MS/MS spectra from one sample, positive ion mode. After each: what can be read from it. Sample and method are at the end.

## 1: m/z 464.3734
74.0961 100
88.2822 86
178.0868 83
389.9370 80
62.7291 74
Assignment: Ion formula probably C28H50NO4+. Much of the strong signal is not assigned to this ion. The spectrum may be mixed. It comes off at 1271 s. Energy setting: 30.

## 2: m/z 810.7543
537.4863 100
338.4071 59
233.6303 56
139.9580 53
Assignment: Likely formula C50H96O6 ([M+NH4]+, ion C50H100NO6+). Much of the strong signal is not assigned to this ion. It comes off at 1271 s. Energy setting: 30.

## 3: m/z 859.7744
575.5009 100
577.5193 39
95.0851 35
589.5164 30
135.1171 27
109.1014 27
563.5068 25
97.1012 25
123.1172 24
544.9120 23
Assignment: Ion formula probably C55H103O6+. It comes off at 1271 s. Energy setting: 30.
Assigned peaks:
95.0851 C7H11+
97.1012 C7H13+
109.1014 C8H13+
123.1172 C9H15+
135.1171 C10H15+
575.5009 C37H67O4+
577.5193 C37H69O4+
589.5164 C38H69O4+

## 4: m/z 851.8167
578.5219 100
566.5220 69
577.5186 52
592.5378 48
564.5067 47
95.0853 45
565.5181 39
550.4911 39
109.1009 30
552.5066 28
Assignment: Ion formula probably C53H107N2O5+. This ion alone may not settle the call. It comes off at 1271 s. Energy setting: 30.

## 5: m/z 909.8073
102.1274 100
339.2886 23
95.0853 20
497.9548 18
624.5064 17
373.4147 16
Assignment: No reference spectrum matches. No formula scored well. Small ions: 102.1274 C6H16N+, 95.0853 C7H11+. The spectrum may be mixed. It comes off at 1271 s. Energy setting: 30.

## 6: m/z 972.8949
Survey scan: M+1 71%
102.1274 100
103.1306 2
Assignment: Ion formula probably C62H118NO6+. (p = 0.65). It comes off at 1272 s. Energy setting: 30.

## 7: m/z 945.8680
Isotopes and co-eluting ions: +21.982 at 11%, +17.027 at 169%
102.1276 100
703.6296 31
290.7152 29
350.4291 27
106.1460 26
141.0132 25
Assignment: Ion formula probably C60H114NO6+. The selected precursor is its M+1 isotope peak. It comes off at 1272 s. Energy setting: 30.

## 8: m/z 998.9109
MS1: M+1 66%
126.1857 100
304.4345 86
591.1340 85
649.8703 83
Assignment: Ion formula probably C64H120NO6+. This scan alone may not settle the call. Much of the strong signal is not assigned to this ion. It comes off at 1272 s. Energy setting: 30.

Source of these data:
Organism: Caenorhabditis elegans
MS platform: Thermo Orbitrap ID-X Tribrid
This injection: genotype: osm-8(dr170) ptr-23(dr180) double mutant; method: positive mode lipidomics, C18; time: day 1 adult; material: whole worms (day 1 adults); medium: NGM plates with OP50, 51 mM NaCl; chromatography: Reversed phase; Thermo Accucore Vanquish C18+ UHPLC (100 x 2.1mm, 1.5um)
Project: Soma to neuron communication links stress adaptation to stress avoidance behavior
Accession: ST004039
